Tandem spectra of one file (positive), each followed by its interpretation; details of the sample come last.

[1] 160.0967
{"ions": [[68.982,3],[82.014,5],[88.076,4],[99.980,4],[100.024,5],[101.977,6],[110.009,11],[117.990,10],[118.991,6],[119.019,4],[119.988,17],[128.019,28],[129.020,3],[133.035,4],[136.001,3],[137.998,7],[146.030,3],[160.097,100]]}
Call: Ion formula C7H14NO3+; adduct and structure open. A better scan would help confirm this. Observed at 16 s.

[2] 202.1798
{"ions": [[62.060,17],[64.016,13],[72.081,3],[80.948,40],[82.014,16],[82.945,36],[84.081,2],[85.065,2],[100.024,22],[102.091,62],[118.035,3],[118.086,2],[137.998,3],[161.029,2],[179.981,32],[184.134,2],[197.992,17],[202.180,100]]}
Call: Ion formula C11H24NO2+; adduct and structure open. A better scan would help confirm this. Observed at 17 s.

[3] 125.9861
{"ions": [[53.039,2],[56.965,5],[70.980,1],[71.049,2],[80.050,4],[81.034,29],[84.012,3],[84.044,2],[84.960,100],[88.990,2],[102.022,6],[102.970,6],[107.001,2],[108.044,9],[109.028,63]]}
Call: Reads as inorganic or metal-containing ion. Observed at 13 s.

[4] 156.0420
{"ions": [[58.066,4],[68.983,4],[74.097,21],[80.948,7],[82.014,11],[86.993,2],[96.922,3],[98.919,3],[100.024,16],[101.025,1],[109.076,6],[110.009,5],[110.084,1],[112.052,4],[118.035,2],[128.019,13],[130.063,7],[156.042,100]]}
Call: Ion formula probably C3H11NO4P+. A better scan would help confirm this. Observed at 15 s.

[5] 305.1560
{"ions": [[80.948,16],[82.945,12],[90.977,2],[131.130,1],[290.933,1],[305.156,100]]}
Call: Ion formula probably C12H26NaO7+. Another ion of the same compound would help confirm this. Observed at 14 s.

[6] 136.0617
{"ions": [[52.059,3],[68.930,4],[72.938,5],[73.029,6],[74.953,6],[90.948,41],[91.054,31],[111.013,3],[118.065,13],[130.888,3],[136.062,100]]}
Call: Ion formula probably C5H6N5+. Observed at 9 s.

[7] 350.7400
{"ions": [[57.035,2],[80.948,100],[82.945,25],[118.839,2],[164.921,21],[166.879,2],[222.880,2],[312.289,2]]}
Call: Reads as inorganic or metal-containing ion. Observed at 18 s.

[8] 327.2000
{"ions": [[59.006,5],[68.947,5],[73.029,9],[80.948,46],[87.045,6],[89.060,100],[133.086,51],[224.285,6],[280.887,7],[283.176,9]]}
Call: Likely heptaethylene glycol, OCCOCCOCCOCCOCCOCCOCCO (C14H30O8, [M+H]+). Class: Organooxygen compounds. Observed at 19 s.
Candidates for C14H30O8 [M+H]+, with the chance of each: heptaethylene glycol, OCCOCCOCCOCCOCCOCCOCCO 0.71; none of these 0.29
Assigned peaks: 73.029 C3H5O2+; 87.045 C4H7O2+; 89.060 C4H9O2+ (*CCOCCO); 133.086 C6H13O3+ (*CCOCCOCCO); 283.176 C12H27O7+

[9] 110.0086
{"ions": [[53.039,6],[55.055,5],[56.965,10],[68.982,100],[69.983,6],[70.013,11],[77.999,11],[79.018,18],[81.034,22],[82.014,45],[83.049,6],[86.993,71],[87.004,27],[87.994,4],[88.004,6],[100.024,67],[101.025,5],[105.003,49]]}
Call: Reads as magnesium adduct ion (MgC3H4NO2+). Observed at 13 s.

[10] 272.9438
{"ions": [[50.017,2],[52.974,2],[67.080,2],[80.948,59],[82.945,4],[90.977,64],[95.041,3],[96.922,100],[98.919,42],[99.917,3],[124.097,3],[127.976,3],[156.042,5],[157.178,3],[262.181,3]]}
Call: Reads as inorganic or metal-containing ion. Observed at 15 s.

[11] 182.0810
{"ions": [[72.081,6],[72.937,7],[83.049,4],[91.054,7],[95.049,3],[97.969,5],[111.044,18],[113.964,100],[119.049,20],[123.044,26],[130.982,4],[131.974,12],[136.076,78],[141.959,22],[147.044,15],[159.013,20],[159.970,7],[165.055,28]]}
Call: Ion formula C9H12NO3+; adduct and structure open. Observed at 22 s.
Assigned peaks: 83.049 C5H7O+; 91.054 C7H7+; 111.044 C6H7O2+; 119.049 C8H7O+; 123.044 C7H7O2+; 136.076 C8H10NO+; 147.044 C9H7O2+; 165.055 C9H9O3+

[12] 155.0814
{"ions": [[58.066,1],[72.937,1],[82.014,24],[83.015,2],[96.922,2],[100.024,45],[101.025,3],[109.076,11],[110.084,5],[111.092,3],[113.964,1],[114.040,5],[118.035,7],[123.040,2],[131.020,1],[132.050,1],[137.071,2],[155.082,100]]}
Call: Ion formula C7H11N2O2+; adduct and structure open. A better scan would help confirm this. Observed at 16 s.

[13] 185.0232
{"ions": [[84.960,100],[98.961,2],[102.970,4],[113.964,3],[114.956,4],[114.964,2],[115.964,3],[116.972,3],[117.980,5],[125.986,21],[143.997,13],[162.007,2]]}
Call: Reads as inorganic or metal-containing ion. Observed at 11 s.

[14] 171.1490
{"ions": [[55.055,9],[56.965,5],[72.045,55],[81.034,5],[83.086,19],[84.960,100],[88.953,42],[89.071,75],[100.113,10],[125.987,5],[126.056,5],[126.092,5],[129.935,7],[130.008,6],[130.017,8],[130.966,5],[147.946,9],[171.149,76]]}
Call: C9H19N2O+; most likely C9H18N2O as [M+H]+. No structure assigned. Observed at 22 s.
Candidates for C9H18N2O [M+H]+, with the chance of each: 3-Cyclohexyl-1,1-dimethylurea, CN(C)C(=O)NC1CCCCC1 0.16; none of these 0.84
Assigned peaks: 55.055 C4H7+; 72.045 C3H6NO+; 81.034 C5H5O+; 83.086 C6H11+; 89.071 C3H9N2O+; 100.113 C6H14N+; 126.092 C7H12NO+; 171.149 precursor

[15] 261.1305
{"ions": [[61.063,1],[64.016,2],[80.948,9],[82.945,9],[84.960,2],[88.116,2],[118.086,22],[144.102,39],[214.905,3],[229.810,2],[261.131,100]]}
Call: Ion formula C10H22NaO6+; adduct and structure open. Another ion of the same compound would help confirm this. Observed at 18 s.

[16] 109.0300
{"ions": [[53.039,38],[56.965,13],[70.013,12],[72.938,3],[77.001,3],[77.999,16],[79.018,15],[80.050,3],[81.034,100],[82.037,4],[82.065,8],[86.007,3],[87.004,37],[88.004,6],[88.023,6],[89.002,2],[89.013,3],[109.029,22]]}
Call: C6H5O2+; most likely C6H4O2 as [M+H]+. No structure assigned. Observed at 23 s.
Candidates for C6H4O2 [M+H]+, with the chance of each: 1,4-benzoquinone, O=C1C=CC(=O)C=C1 0.15; 1,2-Benzoquinone, O=C1C=CC=CC1=O 0.13; none of these 0.72
Assigned peaks: 53.039 C4H5+; 79.018 C5H3O+; 81.034 C5H5O+; 109.029 precursor

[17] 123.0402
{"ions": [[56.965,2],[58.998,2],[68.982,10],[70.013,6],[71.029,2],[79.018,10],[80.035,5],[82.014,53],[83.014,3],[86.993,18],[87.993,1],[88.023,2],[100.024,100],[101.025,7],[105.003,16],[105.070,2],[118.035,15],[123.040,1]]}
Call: Reads as magnesium adduct ion (MgC4H7N2O+). Observed at 13 s.

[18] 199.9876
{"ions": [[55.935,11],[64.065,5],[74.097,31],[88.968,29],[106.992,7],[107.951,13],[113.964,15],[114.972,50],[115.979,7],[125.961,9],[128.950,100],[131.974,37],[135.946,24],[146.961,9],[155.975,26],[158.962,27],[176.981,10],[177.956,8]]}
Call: Reads as inorganic or metal-containing ion. Observed at 12 s.

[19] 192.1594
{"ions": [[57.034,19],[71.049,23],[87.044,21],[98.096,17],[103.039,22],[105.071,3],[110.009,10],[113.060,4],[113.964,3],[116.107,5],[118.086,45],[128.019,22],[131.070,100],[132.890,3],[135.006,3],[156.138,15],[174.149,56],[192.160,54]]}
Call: C9H22NO3+; most likely C9H21NO3 as [M+H]+. No structure assigned. Observed at 20 s.
Assigned peaks: 57.034 C3H5O+; 71.049 C4H7O+; 87.044 C4H7O2+; 98.096 C6H12N+; 103.039 C4H7O3+; 116.107 C6H14NO+; 118.086 C5H12NO2+; 156.138 C9H18NO+; 174.149 C9H20NO2+; 192.160 precursor

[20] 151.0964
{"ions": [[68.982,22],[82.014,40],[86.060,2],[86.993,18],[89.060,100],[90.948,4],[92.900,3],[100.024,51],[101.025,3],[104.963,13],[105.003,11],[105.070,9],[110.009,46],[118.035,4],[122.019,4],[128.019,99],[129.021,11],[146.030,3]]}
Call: Likely Triethylene glycol, OCCOCCOCCO (C6H14O4, [M+H]+). Much of the strong signal is not assigned to this ion. Observed at 21 s.

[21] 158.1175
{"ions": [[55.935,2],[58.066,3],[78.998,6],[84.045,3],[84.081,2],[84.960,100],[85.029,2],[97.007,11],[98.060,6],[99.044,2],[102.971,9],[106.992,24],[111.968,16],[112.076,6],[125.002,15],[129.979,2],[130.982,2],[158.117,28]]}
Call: Ion formula C8H16NO2+; adduct and structure open. A better scan would help confirm this. Much of the strong signal is not assigned to this ion. Observed at 22 s.

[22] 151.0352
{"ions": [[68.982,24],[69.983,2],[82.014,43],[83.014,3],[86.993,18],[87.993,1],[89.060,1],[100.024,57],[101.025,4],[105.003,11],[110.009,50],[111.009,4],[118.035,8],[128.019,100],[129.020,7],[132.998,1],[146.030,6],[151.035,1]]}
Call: Reads as magnesium adduct ion (MgC5H7N2O2+). Observed at 13 s.

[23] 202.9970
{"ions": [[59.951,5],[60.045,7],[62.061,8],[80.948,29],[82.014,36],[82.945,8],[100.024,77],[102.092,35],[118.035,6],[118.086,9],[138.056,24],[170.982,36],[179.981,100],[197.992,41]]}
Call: No formula scored well. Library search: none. Observed at 18 s.

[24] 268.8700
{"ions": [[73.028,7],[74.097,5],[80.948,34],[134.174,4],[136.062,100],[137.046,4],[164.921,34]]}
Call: No formula scored well. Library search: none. Observed at 19 s.

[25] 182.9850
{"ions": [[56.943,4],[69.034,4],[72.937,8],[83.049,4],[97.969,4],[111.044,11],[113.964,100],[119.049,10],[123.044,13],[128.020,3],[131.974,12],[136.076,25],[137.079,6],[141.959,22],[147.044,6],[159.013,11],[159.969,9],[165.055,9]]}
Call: Reads as iron adduct ion (FeC5H7N2O2+). Observed at 21 s.

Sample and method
Source given for the study: environmental samples
Acquired on: Q Exactive
Preparation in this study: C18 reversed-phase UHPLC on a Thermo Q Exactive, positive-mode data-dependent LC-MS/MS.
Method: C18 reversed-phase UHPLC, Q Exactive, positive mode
Title: EMP 500 Metabolomics
MassIVE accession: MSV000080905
